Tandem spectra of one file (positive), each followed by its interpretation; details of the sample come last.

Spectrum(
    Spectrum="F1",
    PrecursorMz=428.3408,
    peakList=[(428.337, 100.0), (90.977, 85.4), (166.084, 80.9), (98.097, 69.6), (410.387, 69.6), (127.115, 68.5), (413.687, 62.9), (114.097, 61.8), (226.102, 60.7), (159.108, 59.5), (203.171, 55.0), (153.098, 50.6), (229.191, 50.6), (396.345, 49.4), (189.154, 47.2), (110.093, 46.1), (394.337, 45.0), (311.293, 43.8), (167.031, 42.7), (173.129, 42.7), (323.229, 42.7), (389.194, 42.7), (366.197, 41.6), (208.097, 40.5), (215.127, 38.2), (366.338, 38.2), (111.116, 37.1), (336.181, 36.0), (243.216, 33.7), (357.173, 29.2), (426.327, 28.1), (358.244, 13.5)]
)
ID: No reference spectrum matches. Formula: undetermined. Fragments with one fitting formula: 111.116 C8H15+, 98.097 C6H12N+. Retention time: 8.0 min.

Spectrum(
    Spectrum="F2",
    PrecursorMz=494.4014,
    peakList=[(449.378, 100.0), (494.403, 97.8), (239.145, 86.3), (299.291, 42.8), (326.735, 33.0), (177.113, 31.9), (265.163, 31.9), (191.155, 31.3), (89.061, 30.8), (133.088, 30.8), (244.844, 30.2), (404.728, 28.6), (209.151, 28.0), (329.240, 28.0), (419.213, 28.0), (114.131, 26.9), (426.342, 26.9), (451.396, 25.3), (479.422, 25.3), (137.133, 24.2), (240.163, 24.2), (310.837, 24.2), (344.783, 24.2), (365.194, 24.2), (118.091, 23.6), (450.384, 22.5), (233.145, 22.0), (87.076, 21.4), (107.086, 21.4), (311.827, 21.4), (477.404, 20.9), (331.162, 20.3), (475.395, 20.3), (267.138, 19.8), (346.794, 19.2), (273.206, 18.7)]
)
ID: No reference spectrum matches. Formula: undetermined. Losses from the precursor: HNCO to 451.396, CH3NO to 449.378. Fragments with one fitting formula: 137.133 C10H17+, 107.086 C8H11+. Retention time: 8.4 min.

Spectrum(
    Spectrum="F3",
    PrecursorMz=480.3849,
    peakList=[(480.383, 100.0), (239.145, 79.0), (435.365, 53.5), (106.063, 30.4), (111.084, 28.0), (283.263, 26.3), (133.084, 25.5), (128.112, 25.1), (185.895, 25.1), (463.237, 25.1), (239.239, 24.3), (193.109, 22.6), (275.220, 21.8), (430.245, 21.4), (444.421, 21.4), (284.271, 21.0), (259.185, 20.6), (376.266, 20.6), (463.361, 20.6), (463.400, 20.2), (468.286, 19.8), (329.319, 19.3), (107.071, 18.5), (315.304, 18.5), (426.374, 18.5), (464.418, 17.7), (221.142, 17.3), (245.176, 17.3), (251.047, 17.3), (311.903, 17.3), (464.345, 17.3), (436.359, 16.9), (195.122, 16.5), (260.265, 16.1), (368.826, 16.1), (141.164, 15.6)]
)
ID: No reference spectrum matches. Formula: undetermined. Losses from the precursor: CH3NO to 435.365. Fragments with one fitting formula: 141.164 C10H21+. Retention time: 8.1 min.

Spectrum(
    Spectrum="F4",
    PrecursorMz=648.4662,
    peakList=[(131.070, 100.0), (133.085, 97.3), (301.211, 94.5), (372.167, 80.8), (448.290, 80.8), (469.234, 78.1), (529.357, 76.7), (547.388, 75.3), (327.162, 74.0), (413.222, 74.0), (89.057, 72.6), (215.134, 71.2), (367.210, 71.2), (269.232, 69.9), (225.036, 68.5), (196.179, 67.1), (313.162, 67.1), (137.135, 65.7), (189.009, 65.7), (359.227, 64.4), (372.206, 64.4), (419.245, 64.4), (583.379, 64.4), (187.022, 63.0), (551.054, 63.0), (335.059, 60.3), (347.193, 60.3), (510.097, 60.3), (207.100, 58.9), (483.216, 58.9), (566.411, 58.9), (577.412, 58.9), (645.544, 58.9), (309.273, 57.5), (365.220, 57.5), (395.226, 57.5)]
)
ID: Ion formula probably C32H67NNaO10+. Another ion of the same compound would help confirm this. Retention time: 7.9 min.

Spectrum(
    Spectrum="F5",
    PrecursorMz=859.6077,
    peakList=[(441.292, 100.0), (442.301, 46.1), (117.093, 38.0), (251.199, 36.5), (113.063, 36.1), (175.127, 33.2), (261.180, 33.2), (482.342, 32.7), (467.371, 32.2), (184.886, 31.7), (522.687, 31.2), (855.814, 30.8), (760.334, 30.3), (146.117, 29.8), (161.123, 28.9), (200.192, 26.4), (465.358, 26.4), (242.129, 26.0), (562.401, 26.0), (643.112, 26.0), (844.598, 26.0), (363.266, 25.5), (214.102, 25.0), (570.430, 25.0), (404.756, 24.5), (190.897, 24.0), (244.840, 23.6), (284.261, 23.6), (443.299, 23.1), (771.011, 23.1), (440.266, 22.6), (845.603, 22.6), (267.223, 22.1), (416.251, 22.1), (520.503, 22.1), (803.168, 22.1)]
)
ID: Ion formula probably C52H84NaO8+. Another ion of the same compound would help confirm this. Some main peaks are unassigned, so the spectrum may be mixed. Retention time: 9.1 min.

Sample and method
Species: Homo sapiens
Acquired on: maXis
Sample metadata: material: skin swab, Arm; clinical group: healthy; method: C18 positive ESI, maXis Q-TOF; time: week 0.5; treatment: personal products before study
Dataset: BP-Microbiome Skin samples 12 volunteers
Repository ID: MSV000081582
